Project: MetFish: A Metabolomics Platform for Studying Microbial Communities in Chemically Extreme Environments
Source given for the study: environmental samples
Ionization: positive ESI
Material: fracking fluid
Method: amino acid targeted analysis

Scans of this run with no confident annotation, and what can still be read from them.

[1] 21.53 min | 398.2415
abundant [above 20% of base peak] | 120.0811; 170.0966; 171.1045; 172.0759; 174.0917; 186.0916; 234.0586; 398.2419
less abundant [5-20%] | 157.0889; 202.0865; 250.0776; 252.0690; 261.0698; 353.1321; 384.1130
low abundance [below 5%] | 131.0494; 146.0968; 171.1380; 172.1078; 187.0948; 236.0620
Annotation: [M+Na]+ of C21H33N3O3, probably CC(C)(C)C(=O)Nc1cc(NC(=O)C(C)(C)C)cc(NC(=O)C(C)(C)C)c1. This ion alone may not settle the call.
Assigned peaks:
- 120.0811: C8H10N+
- 131.0494: C9H7O+
- 146.0968: C10H12N+
- 157.0889: C11H11N+•
- 171.1380: C10H19O2+
- 172.0759: C11H10NO+
- 186.0916: C12H12NO+
- 202.0865: C12H12NO2+
- 398.2419: C21H33N3NaO3+ (precursor)

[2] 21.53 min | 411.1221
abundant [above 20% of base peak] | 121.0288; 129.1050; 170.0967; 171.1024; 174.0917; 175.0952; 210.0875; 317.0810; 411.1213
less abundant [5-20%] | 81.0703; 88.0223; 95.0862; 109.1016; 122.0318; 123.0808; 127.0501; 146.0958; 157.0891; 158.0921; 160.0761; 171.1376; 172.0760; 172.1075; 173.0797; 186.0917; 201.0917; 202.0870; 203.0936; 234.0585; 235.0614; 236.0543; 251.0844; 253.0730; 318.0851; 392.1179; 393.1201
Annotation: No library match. No confident formula. By mass alone: 123.0808 C8H11O+, 109.1016 C8H13+, 95.0862 C7H11+, 81.0703 C6H9+.

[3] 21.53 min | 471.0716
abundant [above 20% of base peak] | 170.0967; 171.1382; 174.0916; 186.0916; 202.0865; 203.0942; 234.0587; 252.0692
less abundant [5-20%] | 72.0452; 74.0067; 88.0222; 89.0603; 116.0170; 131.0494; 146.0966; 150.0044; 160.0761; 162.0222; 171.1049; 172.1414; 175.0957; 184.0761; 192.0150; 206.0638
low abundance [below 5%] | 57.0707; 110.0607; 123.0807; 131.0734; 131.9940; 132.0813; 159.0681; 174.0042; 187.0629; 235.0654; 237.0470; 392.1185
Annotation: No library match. Tentative formulas, best first: C18H19N2O11S+, score 0.52. If right, neutral C18H18N2O11S, [M+H]+. Under C18H19N2O11S+: assigned ions: 234.0587 C12H12NO2S+, 206.0638 C11H12NOS+, 202.0865 C12H12NO2+, 192.0150 C5H6NO7+, 186.0916 C12H12NO+, 184.0761 C12H10NO+, 174.0042 C5H4NO6+, 162.0222 C5H8NO3S+, 160.0761 C10H10NO+, 150.0044 C3H4NO6+, 146.0966 C10H12N+, 132.0813 C9H10N+, 131.9940 C3H2NO5+, 131.0494 C9H7O+, 123.0807 C8H11O+, 116.0170 C4H6NOS+, 110.0607 C6H8NO+, 89.0603 C4H9O2+, 88.0222 C3H6NS+, 74.0067 C2H4NS+, 72.0452 C3H6NO+, 57.0707 C4H9+.

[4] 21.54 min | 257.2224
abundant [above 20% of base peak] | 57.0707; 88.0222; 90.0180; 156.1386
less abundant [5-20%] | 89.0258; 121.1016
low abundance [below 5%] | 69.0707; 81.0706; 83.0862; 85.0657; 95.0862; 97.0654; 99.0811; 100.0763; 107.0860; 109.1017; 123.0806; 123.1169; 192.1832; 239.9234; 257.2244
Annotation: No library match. No confident formula. By mass alone: 121.1016 C9H13+, 57.0707 C4H9+.

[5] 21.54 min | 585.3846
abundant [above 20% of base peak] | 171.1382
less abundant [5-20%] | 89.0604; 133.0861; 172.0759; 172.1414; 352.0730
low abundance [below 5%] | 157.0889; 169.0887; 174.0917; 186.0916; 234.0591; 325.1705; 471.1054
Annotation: Best ion formula, uncertain: C28H57O12+. This ion alone may not settle the call.
Assigned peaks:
- 89.0604: C4H9O2+
- 133.0861: C6H13O3+
- 171.1382: C10H19O2+

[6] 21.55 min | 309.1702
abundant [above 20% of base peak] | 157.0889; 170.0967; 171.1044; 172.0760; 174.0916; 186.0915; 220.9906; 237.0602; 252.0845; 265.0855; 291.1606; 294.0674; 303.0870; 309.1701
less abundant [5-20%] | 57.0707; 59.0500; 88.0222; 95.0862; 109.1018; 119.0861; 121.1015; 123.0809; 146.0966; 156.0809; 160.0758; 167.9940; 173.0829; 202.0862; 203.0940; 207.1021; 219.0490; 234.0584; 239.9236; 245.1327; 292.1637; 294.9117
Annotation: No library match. No confident formula. Precursor loses H2O to 291.1606. By mass alone: 173.0829 C9H9N4+, 146.0966 C10H12N+, 123.0809 C8H11O+, 121.1015 C9H13+, 119.0861 C9H11+, 109.1018 C8H13+, 95.0862 C7H11+, 59.0500 C3H7O+, 57.0707 C4H9+.

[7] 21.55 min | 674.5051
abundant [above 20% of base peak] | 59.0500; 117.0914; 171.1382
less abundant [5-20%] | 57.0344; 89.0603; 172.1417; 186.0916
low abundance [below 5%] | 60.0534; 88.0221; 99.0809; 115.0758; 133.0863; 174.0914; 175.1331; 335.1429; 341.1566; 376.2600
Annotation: [M+NH4]+ of C33H68O12, probably PPG (11), CC(O)COC(C)COC(C)COC(C)COC(C)COC(C)COC(C)COC(C)COC(C)COC(C)COC(C)CO.
Ranked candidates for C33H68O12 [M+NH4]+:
- PPG (11), CC(O)COC(C)COC(C)COC(C)COC(C)COC(C)COC(C)COC(C)COC(C)COC(C)COC(C)CO: 84%
- other: 16%
Assigned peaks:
- 57.0344: C3H5O+
- 59.0500: C3H7O+
- 89.0603: C4H9O2+
- 117.0914: C6H13O2+
- 171.1382: C10H19O2+
- 175.1331: C9H19O3+
- 186.0916: C12H12NO+

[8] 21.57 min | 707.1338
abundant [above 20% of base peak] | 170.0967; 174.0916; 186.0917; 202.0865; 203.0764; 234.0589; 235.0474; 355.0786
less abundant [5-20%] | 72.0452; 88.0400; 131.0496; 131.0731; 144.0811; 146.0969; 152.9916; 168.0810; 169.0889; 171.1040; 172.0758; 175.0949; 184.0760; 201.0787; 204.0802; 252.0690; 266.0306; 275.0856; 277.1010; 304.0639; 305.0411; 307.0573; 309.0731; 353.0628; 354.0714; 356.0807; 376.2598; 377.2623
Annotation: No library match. No confident formula. By mass alone: 146.0969 C10H12N+, 144.0811 C10H10N+, 88.0400 C3H6NO2+, 72.0452 C3H6NO+.

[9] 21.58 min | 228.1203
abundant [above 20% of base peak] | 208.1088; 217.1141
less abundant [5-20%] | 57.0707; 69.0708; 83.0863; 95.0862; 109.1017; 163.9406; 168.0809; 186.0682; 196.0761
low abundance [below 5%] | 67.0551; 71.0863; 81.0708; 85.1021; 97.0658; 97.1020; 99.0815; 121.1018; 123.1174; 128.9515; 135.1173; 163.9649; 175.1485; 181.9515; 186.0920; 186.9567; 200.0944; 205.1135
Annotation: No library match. No confident formula. By mass alone: 83.0863 C6H11+, 69.0708 C5H9+, 57.0707 C4H9+.

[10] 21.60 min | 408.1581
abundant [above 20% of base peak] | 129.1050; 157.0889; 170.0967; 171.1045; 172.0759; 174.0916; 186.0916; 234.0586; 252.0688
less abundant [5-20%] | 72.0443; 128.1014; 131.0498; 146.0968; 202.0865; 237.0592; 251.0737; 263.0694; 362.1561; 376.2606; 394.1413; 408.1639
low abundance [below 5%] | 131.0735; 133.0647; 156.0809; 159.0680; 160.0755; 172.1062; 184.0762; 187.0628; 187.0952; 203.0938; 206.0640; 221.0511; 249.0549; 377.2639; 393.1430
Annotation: Best ion formula, uncertain: C19H26N3O5S+.
Assigned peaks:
- 72.0443: C3H6NO+
- 131.0498: C9H7O+
- 146.0968: C10H12N+
- 157.0889: C11H11N+•
- 172.0759: C11H10NO+
- 186.0916: C12H12NO+
- 202.0865: C12H12NO2+
- 234.0586: C12H12NO2S+
- 237.0592: C12H13O3S+
- 362.1561: C18H24N3O3S+ (loss of CH2O2)
- 408.1639: C19H26N3O5S+ (precursor)

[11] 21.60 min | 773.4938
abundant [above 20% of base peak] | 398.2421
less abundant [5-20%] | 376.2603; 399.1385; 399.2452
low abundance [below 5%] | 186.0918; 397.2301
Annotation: Best ion formula, uncertain: C42H66N6NaO6+.

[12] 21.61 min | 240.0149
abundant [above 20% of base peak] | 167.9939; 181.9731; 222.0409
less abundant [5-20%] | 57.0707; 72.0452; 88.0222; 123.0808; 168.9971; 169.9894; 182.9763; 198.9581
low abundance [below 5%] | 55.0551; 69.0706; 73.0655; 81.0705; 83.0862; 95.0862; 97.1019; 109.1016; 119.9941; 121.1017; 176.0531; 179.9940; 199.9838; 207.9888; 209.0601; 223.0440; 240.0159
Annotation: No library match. No confident formula.

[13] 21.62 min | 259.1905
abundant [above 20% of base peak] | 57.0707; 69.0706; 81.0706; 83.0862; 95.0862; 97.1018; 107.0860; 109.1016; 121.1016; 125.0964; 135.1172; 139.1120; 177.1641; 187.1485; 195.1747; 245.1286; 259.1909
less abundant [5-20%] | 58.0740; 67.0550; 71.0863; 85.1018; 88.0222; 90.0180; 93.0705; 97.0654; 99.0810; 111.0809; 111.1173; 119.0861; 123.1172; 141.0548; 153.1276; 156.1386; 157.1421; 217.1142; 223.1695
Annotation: [M+H]+ of C14H26O4; a weak lead is Tetradecanedioic acid, O=C(O)CCCCCCCCCCCCC(=O)O or something close to it. Likely class: Fatty Acyls.
Ranked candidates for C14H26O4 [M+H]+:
- Tetradecanedioic acid, O=C(O)CCCCCCCCCCCCC(=O)O: 69%
- other: 31%
Assigned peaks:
- 57.0707: C4H9+
- 67.0550: C5H7+
- 69.0706: C5H9+
- 71.0863: C5H11+
- 81.0706: C6H9+
- 83.0862: C6H11+
- 85.1018: C6H13+
- 93.0705: C7H9+
- 95.0862: C7H11+
- 97.0654: C6H9O+
- 97.1018: C7H13+
- 99.0810: C6H11O+
- 107.0860: C8H11+
- 109.1016: C8H13+
- 111.0809: C7H11O+
- 111.1173: C8H15+
- 119.0861: C9H11+
- 121.1016: C9H13+
- 123.1172: C9H15+
- 125.0964: C8H13O+
- 135.1172: C10H15+
- 139.1120: C9H15O+
- 141.0548: C7H9O3+
- 153.1276: C10H17O+
- 177.1641: C13H21+ (loss of CH6O4)
- 187.1485: C14H19+ (loss of H8O4)
- 195.1747: C13H23O+ (loss of CH2O2 + H2O)
- 223.1695: C14H23O2+ (loss of 2 H2O)
- 259.1909: C14H27O4+ (precursor)

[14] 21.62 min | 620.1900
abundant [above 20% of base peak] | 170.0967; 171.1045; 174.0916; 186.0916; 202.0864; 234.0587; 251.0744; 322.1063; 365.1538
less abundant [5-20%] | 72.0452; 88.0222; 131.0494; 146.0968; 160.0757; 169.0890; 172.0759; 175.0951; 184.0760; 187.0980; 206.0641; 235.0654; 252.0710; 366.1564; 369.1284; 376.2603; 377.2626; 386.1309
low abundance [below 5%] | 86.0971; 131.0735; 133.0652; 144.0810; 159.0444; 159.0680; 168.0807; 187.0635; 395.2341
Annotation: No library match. No confident formula. By mass alone: 146.0968 C10H12N+, 72.0452 C3H6NO+.

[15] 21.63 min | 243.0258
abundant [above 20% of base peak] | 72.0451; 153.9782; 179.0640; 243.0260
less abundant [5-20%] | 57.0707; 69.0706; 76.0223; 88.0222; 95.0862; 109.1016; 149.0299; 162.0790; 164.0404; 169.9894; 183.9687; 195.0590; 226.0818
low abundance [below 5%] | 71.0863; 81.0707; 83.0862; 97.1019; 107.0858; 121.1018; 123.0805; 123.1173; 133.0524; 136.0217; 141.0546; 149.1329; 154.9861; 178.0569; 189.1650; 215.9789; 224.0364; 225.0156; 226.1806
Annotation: Best ion formula, uncertain: C9H11N2O2S2+.
Assigned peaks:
- 69.0706: C5H9+
- 72.0451: C3H6NO+
- 76.0223: C2H6NS+
- 81.0707: C6H9+
- 83.0862: C6H11+
- 88.0222: C3H6NS+
- 95.0862: C7H11+
- 107.0858: C8H11+
- 123.0805: C8H11O+
- 153.9782: C6H4NS2+ (loss of C3H7NO2)
- 162.0790: C9H10N2O+•
- 164.0404: C8H8N2S+•
- 179.0640: C9H11N2S+ (loss of O2S)
- 195.0590: C9H11N2OS+ (loss of OS)
- 243.0260: C9H11N2O2S2+ (precursor)

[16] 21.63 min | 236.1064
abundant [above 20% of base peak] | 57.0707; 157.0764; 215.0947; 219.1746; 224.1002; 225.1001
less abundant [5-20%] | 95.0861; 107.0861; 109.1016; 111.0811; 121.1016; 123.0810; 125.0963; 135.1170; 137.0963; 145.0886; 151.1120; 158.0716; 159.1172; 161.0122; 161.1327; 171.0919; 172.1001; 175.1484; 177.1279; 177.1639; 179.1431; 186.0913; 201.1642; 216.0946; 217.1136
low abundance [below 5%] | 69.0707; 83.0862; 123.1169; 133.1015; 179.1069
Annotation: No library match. No confident formula. By mass alone: 161.1327 C12H17+, 159.1172 C12H15+, 121.1016 C9H13+, 111.0811 C7H11O+, 109.1016 C8H13+, 107.0861 C8H11+, 95.0861 C7H11+, 57.0707 C4H9+.
